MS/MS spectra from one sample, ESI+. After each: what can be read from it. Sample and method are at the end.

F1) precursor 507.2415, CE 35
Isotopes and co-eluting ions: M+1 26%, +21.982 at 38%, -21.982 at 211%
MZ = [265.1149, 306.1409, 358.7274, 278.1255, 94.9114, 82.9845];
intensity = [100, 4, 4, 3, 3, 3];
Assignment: Ion formula probably C22H36N4NaO8+. (p = 0.73). RT 188 s.
Fragment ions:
265.1149: C11H18N2NaO4+
306.1409: C13H21N3NaO4+

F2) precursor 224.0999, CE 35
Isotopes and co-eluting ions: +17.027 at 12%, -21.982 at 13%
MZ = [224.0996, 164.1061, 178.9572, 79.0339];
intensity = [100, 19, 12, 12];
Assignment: Ion formula probably C8H15N3NaO3+. This ion alone may not settle the call. RT 191 s.

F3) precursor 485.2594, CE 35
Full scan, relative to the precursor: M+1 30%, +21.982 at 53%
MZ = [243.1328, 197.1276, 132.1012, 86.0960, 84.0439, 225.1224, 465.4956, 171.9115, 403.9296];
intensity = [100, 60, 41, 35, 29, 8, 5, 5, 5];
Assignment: Ion formula probably C22H37N4O8+. (p = 0.90). RT 189 s.
Fragment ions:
84.0439: C4H6NO+
86.0960: C5H12N+
132.1012: C6H14NO2+
197.1276: C10H17N2O2+
225.1224: C11H17N2O3+
243.1328: C11H19N2O4+

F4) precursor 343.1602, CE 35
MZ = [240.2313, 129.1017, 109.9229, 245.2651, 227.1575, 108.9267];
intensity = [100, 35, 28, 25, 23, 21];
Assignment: Ion formula probably C14H23N4O6+. A better scan would help confirm this. Some main peaks are unassigned, so the spectrum may be mixed. RT 189 s.

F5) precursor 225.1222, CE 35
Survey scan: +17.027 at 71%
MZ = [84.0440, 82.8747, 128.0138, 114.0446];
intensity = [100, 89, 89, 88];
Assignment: C11H17N2O3+; most likely C11H16N2O3 as [M+H]+. No structure assigned. RT 193 s.

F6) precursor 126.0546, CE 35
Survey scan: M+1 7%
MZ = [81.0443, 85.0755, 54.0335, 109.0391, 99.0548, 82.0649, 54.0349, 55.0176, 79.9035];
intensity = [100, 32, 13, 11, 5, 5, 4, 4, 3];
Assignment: Ion formula C6H8NO2+; adduct and structure open. A better scan would help confirm this. Some main peaks are unassigned, so the spectrum may be mixed. RT 192 s.

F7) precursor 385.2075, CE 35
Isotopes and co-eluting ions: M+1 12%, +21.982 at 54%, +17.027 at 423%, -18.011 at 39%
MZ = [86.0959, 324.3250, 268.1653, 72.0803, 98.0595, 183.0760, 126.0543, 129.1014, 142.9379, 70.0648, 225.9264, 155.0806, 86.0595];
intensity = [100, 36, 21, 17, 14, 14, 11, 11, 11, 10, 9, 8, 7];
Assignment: C17H29N4O6+; most likely C17H28N4O6 as [M+H]+. No structure assigned. This ion alone may not settle the call. (p = 0.71). RT 191 s.
Fragment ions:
70.0648: C4H8N+
72.0803: C4H10N+
86.0595: C4H8NO+
86.0959: C5H12N+
98.0595: C5H8NO+
126.0543: C6H8NO2+
129.1014: C6H13N2O+
155.0806: C7H11N2O2+
183.0760: C8H11N2O3+
268.1653: C15H24O4+•

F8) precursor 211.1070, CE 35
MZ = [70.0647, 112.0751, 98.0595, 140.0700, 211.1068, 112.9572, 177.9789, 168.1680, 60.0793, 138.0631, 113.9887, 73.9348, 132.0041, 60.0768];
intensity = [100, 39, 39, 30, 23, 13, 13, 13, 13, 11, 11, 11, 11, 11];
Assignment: Ion formula C10H15N2O3+; adduct and structure open. A better scan would help confirm this. (p = 0.97) The spectrum may be mixed. RT 192 s.
Fragment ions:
70.0647: C4H8N+ (loss of C6H7NO3)
98.0595: C5H8NO+ (loss of C5H7NO2)
112.0751: C6H10NO+ (loss of C4H5NO2)
140.0700: C7H10NO2+ (loss of C3H5NO)
211.1068: precursor

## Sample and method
Sample origin: Homo sapiens
Mass spectrometer: Obitrap ID-X Tribrid
Run details: method: HILIC, positive ESI, metabolomics; material: tibial bone; time: 790 days post-mortem; decomposition stage: Skeletonised; clinical group: deceased body donor
Study: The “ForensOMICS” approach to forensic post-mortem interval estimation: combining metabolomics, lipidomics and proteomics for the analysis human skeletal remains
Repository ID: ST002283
